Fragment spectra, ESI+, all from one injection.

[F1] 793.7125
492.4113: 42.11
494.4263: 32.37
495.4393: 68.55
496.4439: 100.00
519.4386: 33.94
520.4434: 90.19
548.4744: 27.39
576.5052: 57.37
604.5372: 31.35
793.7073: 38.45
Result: No confident match or formula.

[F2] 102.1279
41.0391: 12.84 <C3H5+ (C3H11N lost)>
44.0500: 14.40 <C2H6N+ (C4H10 lost)>
46.0653: 54.39 <C2H8N+ (C4H8 lost)>
57.0702: 13.99 <C4H9+ (C2H7N lost)>
58.0655: 100.00 <C3H8N+ (C3H8 lost)>
72.0805: 14.38 <C4H10N+ (C2H6 lost)>
72.9365: 6.05
73.9354: 10.52
74.0965: 59.91 <C4H12N+ (C2H4 lost)>
102.1278: 35.18 <C6H16N+ precursor>
Result: [M+H]+ of C6H15N, probably Triethylamine, CCN(CC)CC.
Ranked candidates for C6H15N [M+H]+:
Triethylamine, CCN(CC)CC 80%
something else 20%

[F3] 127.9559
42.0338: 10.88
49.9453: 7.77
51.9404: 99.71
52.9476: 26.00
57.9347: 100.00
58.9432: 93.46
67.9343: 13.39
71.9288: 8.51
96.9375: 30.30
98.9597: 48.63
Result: Reads as inorganic or metal-containing ion.

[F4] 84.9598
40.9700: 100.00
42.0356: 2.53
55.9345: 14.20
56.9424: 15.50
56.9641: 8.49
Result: Reads as inorganic or metal-containing ion.

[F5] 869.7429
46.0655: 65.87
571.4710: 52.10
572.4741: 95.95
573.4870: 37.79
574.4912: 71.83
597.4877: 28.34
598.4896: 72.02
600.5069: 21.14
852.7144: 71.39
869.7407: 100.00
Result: Mass differences fit NH3 to 852.7144. Fragments with one fitting formula: 46.0655 C2H8N+.

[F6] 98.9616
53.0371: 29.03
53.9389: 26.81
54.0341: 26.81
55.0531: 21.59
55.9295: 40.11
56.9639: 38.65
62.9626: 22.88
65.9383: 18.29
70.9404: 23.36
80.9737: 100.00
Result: Reads as inorganic or metal-containing ion.

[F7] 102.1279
41.0391: 12.77 <C3H5+ (C3H11N lost)>
43.0537: 3.77
44.0498: 10.66 <C2H6N+ (C4H10 lost)>
46.0651: 32.20 <C2H8N+ (C4H8 lost)>
58.0653: 100.00 <C3H8N+ (C3H8 lost)>
60.0808: 3.32
72.0808: 11.51 <C4H10N+ (C2H6 lost)>
73.9374: 3.20
74.0967: 29.54 <C4H12N+ (C2H4 lost)>
102.1277: 36.84 <C6H16N+ precursor>
Result: [M+H]+ of C6H15N, probably Triethylamine, CCN(CC)CC.
Ranked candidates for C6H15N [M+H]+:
Triethylamine, CCN(CC)CC 80%
something else 20%

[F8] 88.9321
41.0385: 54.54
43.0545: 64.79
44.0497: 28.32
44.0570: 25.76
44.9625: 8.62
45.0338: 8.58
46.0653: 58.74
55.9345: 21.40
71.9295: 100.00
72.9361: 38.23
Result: Probably not a sample metabolite as such: iron adduct ion, FeHO2+.

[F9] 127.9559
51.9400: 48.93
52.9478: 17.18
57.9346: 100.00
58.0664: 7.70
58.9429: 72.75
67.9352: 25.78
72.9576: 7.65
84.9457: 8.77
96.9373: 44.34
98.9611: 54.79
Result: Reads as inorganic or metal-containing ion.

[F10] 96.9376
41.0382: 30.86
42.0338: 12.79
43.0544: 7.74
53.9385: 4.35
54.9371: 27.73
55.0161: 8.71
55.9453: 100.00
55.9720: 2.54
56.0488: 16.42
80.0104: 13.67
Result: Unknown.

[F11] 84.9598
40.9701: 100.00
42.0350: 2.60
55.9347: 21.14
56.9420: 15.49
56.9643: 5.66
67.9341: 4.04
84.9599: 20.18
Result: Reads as inorganic or metal-containing ion.

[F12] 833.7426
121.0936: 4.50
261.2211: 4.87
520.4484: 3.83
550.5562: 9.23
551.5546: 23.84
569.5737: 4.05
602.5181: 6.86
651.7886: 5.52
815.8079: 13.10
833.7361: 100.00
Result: Ion formula C52H98NO6+; adduct and structure open. Likely class: Glycerolipids. What was isolated is the M+1 isotope of that ion.

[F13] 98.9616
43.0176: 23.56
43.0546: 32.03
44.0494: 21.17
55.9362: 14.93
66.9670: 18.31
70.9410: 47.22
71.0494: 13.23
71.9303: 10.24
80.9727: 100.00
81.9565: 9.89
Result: Reads as inorganic or metal-containing ion.

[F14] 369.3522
81.0697: 26.44 <C6H9+>
95.0852: 27.47 <C7H11+>
109.1002: 43.53 <C8H13+>
123.1160: 35.50 <C9H15+>
133.1022: 23.40
135.1162: 63.43 <C10H15+>
147.1166: 100.00 <C11H15+>
149.1320: 29.42 <C11H17+>
161.1322: 31.32 <C12H17+>
369.3523: 58.40 <C27H45+ precursor>
Result: [M+H-2H2O]+ of C27H48O2; a weak lead is 5-beta-cholestan-3-beta,6-beta-diol, CC(C)CCCC(C)C1CCC2C3CC(O)C4CC(O)CCC4(C)C3CCC12C or something close to it. Likely class: Steroids and steroid derivatives.
Ranked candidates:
Cholesterol, CC(C)CCCC(C)C1CCC2C3CC=C4CC(O)CCC4(C)C3CCC12C as [M+H-H2O]+ 30%
5-beta-cholestan-3-beta,6-beta-diol, CC(C)CCCC(C)C1CCC2C3CC(O)C4CC(O)CCC4(C)C3CCC12C as [M+H-2H2O]+ 5%
something else 65%

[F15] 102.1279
41.0381: 3.86
44.0505: 4.61
46.0651: 27.08 <C2H8N+ (C4H8 lost)>
57.0699: 7.68 <C4H9+ (C2H7N lost)>
57.9357: 2.96
58.0652: 100.00 <C3H8N+ (C3H8 lost)>
72.0808: 20.63 <C4H10N+ (C2H6 lost)>
73.9368: 5.91
74.0961: 31.64 <C4H12N+ (C2H4 lost)>
102.1276: 31.37 <C6H16N+ precursor>
Result: [M+H]+ of C6H15N, probably Triethylamine, CCN(CC)CC. Likely class: Organonitrogen compounds.
Ranked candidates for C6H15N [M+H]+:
Triethylamine, CCN(CC)CC 80%
something else 20%

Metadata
Sample origin: Homo sapiens
Instrument: 6545 Q-TOF LC/MS
Run details: dose: 40 uL injection
Dataset: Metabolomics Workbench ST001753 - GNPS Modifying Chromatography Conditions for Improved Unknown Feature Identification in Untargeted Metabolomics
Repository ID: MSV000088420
